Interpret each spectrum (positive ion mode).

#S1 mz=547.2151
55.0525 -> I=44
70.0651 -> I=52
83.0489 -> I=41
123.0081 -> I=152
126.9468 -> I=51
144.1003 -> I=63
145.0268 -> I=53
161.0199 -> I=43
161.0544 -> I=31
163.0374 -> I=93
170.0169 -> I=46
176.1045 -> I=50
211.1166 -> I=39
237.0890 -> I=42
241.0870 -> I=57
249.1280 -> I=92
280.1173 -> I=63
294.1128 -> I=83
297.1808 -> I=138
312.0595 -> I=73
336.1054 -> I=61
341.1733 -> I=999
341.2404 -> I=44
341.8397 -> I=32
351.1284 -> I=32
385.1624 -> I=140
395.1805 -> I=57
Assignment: Likely formula C26H36O11 ([M+Na]+, ion C26H36NaO11+). This scan alone may not settle the call. (p = 0.75). Elutes at 98 s.
Peaks: 395.1805 C22H28NaO5+ | 341.1733 C21H25O4+ | 297.1808 C18H26NaO2+ | 163.0374 C9H7O3+ | 161.0199 C7H6NaO3+ | 145.0268 C9H5O2+ | 83.0489 C5H7O+

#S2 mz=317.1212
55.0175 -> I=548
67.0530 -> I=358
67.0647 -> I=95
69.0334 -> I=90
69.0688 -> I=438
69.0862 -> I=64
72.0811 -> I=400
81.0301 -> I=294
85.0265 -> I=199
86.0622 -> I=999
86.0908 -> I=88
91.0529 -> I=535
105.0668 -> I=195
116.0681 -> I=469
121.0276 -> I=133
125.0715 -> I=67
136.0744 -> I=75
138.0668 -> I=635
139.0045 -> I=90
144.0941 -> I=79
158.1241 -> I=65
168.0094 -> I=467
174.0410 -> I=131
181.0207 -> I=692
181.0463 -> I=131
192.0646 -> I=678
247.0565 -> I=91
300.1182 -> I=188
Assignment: Tentative composition C12H22NaO8+. This scan alone may not settle the call. Elutes at 55 s.

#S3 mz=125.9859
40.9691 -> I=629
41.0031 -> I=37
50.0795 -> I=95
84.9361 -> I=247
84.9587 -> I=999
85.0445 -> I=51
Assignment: Likely inorganic or metal-containing ion. (p = 0.80). Elutes at 14 s.

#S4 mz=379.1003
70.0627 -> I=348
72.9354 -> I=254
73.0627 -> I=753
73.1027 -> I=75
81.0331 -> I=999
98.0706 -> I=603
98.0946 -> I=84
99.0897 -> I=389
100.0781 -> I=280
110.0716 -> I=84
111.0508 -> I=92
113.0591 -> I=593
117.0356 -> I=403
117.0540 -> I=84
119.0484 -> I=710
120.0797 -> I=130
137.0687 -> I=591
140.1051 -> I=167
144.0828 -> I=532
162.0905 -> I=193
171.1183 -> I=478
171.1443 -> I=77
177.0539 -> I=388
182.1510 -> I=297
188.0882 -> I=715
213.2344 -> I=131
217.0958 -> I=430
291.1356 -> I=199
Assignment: Small ions: 120.0797 C8H10N+, 117.0540 C5H9O3+. Elutes at 79 s.

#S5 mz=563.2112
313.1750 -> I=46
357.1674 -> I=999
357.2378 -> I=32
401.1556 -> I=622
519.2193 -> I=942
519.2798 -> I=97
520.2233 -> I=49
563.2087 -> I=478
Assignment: Tentative composition C26H36NaO12+. This scan alone may not settle the call. (p = 0.77). Elutes at 87 s.
Peaks: 563.2087 precursor | 519.2193 C25H36NaO10+ loss of CO2 | 401.1556 C20H26NaO7+ | 313.1750 C18H26NaO3+

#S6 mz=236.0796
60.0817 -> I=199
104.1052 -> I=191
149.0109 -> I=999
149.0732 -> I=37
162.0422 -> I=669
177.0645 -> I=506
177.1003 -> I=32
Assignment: Tentative composition C9H15KN3O2+. Another ion of the same compound would help confirm this. (p = 0.57). Elutes at 25 s.
Peaks: 162.0422 C6H9KN3+ loss of C3H6O2 | 149.0109 C5H6KN2O+ loss of C4H9NO

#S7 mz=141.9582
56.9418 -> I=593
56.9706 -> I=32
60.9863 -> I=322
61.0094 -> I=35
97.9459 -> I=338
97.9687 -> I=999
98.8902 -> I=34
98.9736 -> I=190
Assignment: Likely inorganic or metal-containing ion. This scan alone may not settle the call. (p = 0.78). Elutes at 12 s.

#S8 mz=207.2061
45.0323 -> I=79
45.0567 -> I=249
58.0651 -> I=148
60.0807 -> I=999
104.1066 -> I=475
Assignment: Tentative composition C10H27N2O2+. (p = 0.66). Elutes at 27 s.
Candidates for C5H13NO [2M+H]+, with the chance of each: 2-(trimethylazaniumyl)ethanolate, C[N+](C)(C)CC[O-], p=0.30 | not listed, p=0.70
Peaks: 104.1066 C5H14NO+ | 60.0807 C3H10N+ | 58.0651 C3H8N+ | 45.0323 C2H5O+

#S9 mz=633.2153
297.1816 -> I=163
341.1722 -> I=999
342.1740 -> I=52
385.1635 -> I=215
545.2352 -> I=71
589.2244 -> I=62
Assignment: Likely formula C29H38O14 ([M+Na]+, ion C29H38NaO14+). This scan alone may not settle the call. (p = 0.83). Elutes at 99 s.
Peaks: 589.2244 C28H38NaO12+ loss of CO2 | 385.1635 C22H25O6+

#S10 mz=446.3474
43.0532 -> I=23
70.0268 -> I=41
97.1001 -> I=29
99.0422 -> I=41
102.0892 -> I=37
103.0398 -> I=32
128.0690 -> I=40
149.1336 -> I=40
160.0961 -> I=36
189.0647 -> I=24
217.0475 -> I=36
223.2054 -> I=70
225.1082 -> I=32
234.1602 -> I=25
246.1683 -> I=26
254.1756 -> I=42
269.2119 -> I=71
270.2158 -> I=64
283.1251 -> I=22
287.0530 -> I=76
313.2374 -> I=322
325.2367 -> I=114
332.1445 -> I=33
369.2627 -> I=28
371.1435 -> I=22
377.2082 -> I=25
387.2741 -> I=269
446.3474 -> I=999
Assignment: Tentative composition C24H48NO6+. This scan alone may not settle the call. (p = 0.83). Elutes at 94 s.
Candidates for C24H44O6 [M+NH4]+, with the chance of each: Sorbitan monooleate, CCCCCCCCC=CCCCCCCCC(=O)OCC(O)C1OCC(O)C1O, p=0.18 | not listed, p=0.82
Peaks: 446.3474 precursor | 387.2741 C21H39O6+ loss of C3H9N | 369.2627 C21H37O5+ loss of C3H11NO | 313.2374 C18H33O4+ | 246.1683 C12H24NO4+ | 223.2054 C15H27O+ | 160.0961 C7H14NO3+ | 128.0690 C6H10NO2+ | 97.1001 C7H13+ | 43.0532 C3H7+

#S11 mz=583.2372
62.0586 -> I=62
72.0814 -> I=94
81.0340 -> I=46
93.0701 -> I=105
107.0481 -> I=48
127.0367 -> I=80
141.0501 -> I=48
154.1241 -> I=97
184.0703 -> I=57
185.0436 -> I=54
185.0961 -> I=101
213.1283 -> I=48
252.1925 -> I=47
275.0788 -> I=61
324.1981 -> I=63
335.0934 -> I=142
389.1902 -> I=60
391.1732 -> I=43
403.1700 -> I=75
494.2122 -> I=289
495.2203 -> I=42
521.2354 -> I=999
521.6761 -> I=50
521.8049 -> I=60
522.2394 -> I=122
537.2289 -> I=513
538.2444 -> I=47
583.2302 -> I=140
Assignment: Neutral losses: CH2O2 to 537.2289. Small ions: 93.0701 C7H9+, 72.0814 C4H10N+. Elutes at 85 s.

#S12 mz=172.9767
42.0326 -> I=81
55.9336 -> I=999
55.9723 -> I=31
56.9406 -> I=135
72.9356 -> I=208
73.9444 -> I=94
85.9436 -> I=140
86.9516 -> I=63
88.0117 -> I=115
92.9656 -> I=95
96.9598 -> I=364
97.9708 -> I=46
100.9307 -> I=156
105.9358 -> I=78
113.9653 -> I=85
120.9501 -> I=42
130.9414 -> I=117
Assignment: Likely inorganic or metal-containing ion. (p = 0.80). Elutes at 10 s.

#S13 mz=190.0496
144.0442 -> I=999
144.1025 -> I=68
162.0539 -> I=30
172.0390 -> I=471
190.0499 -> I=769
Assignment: Likely Kynurenic acid, O=C(O)c1cc(=O)c2ccccc2[nH]1 (C10H7NO3, [M+H]+). (p = 0.78). Elutes at 71 s.
Candidates for C10H7NO3 [M+H]+, with the chance of each: Kynurenic acid, O=C(O)c1cc(=O)c2ccccc2[nH]1, p=0.78 | 8-hydroxy-2-quinolinecarboxylic acid, O=C(O)c1ccc2cccc(O)c2n1, p=0.04 | not listed, p=0.18
Peaks: 190.0499 precursor | 172.0390 C10H6NO2+ loss of H2O | 144.0442 C9H6NO+ loss of CH2O2

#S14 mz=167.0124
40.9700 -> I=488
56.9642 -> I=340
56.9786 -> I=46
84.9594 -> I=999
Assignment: Likely inorganic or metal-containing ion. (p = 0.80). Elutes at 7 s.

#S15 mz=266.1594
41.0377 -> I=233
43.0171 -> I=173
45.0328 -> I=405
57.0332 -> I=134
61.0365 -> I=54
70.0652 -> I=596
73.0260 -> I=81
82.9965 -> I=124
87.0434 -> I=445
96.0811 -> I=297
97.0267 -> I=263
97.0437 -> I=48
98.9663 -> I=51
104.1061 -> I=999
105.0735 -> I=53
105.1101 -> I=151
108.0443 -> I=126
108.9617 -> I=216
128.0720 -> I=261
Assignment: Likely formula C11H24NO6 ([M]+, ion C11H24NO6+). Likely class: Organooxygen compounds. This scan alone may not settle the call. (p = 0.85). Elutes at 26 s.
Candidates for C11H24NO6 [M]+, with the chance of each: C[N+](C)(C)CCOC1OC(CO)C(O)C(O)C1O, p=0.40 | C[N+](C)(C)CCOC1(CO)OC(CO)C(O)C1O (in silico), p=0.04 | not listed, p=0.56
Peaks: 108.0443 C6H6NO+ | 104.1061 C5H14NO+ | 96.0811 C6H10N+ | 87.0434 C4H7O2+ | 82.9965 H3O5+ | 70.0652 C4H8N+ | 57.0332 C3H5O+ | 45.0328 C2H5O+ | 43.0171 C2H3O+ | 41.0377 C3H5+

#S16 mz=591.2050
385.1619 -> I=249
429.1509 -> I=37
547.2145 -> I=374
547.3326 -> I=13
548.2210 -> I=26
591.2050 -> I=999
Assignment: Tentative composition C27H36NaO13+. Another ion of the same compound would help confirm this. (p = 0.67). Elutes at 95 s.
Peaks: 591.2050 precursor | 547.2145 C26H36NaO11+ loss of CO2 | 429.1509 C21H26NaO8+

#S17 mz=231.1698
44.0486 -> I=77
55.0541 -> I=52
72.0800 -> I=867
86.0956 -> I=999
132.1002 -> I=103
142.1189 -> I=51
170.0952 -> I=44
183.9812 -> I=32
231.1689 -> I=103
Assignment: [M+H]+ of C11H22N2O3; a weak lead is ValylIsoleucine, CCC(C)C(NC(=O)C(N)C(C)C)C(=O)O or something close to it. Likely class: Carboxylic acids and derivatives. (p = 0.54). Elutes at 71 s.
Peaks: 231.1689 precursor | 86.0956 C5H12N+ | 72.0800 C4H10N+ | 55.0541 C4H7+ | 44.0486 C2H6N+

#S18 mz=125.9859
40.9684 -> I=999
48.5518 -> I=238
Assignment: Likely inorganic or metal-containing ion. This scan alone may not settle the call. (p = 0.61). Elutes at 14 s.

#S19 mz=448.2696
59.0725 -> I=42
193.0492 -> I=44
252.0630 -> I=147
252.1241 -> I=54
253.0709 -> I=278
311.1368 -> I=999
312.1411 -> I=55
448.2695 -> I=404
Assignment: Tentative composition C25H38NO6+. (p = 0.51). Elutes at 94 s.
Peaks: 448.2695 precursor | 311.1368 C15H21NO6+• | 253.0709 C12H13O6+ | 252.0630 C12H12O6+• | 193.0492 C10H9O4+

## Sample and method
Sample origin: Thapsia garganica
Preparation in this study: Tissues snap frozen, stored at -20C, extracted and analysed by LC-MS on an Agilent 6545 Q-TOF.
Title: Thapsia Chemical Defense
Keywords: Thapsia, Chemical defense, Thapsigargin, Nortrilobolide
